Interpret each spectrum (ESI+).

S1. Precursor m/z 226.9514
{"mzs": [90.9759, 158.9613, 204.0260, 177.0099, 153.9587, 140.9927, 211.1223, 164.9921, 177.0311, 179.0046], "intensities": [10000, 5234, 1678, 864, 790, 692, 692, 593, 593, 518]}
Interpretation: Reads as inorganic or metal-containing ion. (p = 0.80). Retention 876 s.

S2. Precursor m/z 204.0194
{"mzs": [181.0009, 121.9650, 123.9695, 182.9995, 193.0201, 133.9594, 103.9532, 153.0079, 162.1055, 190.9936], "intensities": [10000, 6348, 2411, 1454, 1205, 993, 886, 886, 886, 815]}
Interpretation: Likely iron adduct ion: FeC5H12N2O3+. This scan alone may not settle the call. (p = 0.82). Retention 877 s.

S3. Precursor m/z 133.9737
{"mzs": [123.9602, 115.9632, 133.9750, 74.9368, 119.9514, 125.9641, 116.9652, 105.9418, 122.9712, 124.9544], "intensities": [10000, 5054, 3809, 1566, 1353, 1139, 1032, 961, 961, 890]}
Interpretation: Reads as inorganic or metal-containing ion. This scan alone may not settle the call. (p = 0.78). Retention 880 s.

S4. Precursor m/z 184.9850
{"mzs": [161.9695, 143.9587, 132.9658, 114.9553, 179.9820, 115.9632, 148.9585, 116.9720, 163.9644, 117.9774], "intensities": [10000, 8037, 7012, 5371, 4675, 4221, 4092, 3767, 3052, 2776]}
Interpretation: Reads as inorganic or metal-containing ion. (p = 0.80). Retention 880 s.

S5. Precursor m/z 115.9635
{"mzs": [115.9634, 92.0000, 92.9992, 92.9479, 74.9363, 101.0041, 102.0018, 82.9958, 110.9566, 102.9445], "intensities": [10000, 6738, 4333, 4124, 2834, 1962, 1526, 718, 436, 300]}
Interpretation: Reads as inorganic or metal-containing ion. This scan alone may not settle the call. (p = 0.76). Retention 881 s.

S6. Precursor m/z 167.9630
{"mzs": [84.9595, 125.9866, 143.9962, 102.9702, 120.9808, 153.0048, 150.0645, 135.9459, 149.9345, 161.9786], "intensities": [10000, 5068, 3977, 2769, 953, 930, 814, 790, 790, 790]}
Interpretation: Reads as inorganic or metal-containing ion. (p = 0.80). Retention 882 s.

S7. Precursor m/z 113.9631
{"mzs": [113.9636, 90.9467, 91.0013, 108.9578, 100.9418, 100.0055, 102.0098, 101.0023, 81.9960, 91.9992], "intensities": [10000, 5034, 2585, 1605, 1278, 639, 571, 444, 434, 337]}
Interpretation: Likely iron adduct ion: FeC2H4NO+. This scan alone may not settle the call. (p = 0.94). Retention 883 s.

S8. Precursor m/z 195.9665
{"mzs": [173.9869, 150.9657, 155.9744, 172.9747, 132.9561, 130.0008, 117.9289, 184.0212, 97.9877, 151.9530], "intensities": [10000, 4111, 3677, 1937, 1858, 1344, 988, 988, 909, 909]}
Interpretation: Reads as inorganic or metal-containing ion. This scan alone may not settle the call. (p = 0.78). Retention 889 s.

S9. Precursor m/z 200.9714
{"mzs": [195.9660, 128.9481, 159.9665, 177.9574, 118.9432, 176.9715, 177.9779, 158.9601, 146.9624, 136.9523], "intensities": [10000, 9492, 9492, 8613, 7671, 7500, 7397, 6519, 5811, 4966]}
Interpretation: Tentative composition C9H3ClNaO2+. This scan alone may not settle the call. Some main peaks are unassigned, so the spectrum may be mixed. Retention 890 s.

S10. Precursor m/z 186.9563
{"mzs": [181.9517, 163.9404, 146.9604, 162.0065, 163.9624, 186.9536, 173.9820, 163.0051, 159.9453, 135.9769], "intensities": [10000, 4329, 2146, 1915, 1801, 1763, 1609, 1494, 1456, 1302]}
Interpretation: Reads as inorganic or metal-containing ion. This scan alone may not settle the call. (p = 0.78). Retention 890 s.

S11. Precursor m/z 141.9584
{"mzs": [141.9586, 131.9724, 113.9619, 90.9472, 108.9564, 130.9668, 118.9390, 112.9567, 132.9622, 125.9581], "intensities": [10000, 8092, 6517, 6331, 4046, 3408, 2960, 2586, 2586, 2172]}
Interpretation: Reads as inorganic or metal-containing ion. This scan alone may not settle the call. (p = 0.78). Retention 891 s.

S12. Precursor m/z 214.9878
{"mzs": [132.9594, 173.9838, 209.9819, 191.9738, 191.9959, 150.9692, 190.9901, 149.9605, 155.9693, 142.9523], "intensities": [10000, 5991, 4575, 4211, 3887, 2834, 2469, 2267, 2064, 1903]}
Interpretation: Reads as inorganic or metal-containing ion. This scan alone may not settle the call. (p = 0.78). Retention 893 s.

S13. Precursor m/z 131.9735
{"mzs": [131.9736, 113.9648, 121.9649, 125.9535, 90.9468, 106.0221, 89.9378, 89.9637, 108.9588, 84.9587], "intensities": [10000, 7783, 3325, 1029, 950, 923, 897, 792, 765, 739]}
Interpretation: Reads as inorganic or metal-containing ion. (p = 0.80). Retention 894 s.

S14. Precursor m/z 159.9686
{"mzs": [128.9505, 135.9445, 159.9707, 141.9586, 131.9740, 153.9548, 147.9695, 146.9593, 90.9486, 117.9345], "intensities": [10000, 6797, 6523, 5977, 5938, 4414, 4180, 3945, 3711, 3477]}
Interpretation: Reads as inorganic or metal-containing ion. (p = 0.80). Retention 896 s.

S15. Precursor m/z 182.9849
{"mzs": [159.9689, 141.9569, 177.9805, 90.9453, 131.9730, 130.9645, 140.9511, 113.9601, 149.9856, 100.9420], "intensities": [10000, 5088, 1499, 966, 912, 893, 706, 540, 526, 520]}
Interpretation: Reads as inorganic or metal-containing ion. (p = 0.80). Retention 897 s.

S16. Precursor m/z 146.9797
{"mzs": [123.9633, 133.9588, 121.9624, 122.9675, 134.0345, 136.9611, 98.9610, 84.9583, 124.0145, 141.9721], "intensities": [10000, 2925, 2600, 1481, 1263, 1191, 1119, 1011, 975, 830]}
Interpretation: Reads as inorganic or metal-containing ion. (p = 0.80). Retention 897 s.

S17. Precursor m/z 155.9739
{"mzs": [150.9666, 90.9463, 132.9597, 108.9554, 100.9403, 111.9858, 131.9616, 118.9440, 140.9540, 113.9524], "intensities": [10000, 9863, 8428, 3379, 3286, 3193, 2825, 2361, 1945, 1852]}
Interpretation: Reads as inorganic or metal-containing ion. This scan alone may not settle the call. (p = 0.78). Retention 902 s.

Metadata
Sample origin: Citrus medica
Mass spectrometer: maXis 4G
Material: leaf
Extract: ethanol
Strain: Citron
Dataset: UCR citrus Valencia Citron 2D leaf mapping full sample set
